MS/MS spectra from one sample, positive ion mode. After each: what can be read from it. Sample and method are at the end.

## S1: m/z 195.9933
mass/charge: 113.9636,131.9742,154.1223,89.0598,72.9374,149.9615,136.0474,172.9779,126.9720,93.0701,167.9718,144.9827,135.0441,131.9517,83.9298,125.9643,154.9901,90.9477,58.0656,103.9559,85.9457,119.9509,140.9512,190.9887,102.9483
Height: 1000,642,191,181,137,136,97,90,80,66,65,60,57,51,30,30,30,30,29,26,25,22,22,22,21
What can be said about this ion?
Likely inorganic or metal-containing ion. Confidence 0.80. Retention time: 389 s.

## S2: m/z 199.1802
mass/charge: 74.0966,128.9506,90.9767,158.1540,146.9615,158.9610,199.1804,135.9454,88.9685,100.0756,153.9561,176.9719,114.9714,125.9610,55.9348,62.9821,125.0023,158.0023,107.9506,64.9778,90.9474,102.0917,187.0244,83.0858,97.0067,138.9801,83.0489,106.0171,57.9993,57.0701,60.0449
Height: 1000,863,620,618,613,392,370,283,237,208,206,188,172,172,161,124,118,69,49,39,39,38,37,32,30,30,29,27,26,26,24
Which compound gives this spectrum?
Ion formula probably C11H23N2O+. Much of the strong signal is not assigned to this ion. Retention time: 391 s.

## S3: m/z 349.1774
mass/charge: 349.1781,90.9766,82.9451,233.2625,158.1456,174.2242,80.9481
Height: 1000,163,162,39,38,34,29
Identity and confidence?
Ion formula probably C21H26NaO3+. This ion alone may not settle the call. Retention time: 392 s.

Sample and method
MS platform: Q Exactive
Method: C18 RP UHPLC positive, Q Exactive
Run type: blank
Data set: Neurogerm Core buffer-stored samples.
Keywords: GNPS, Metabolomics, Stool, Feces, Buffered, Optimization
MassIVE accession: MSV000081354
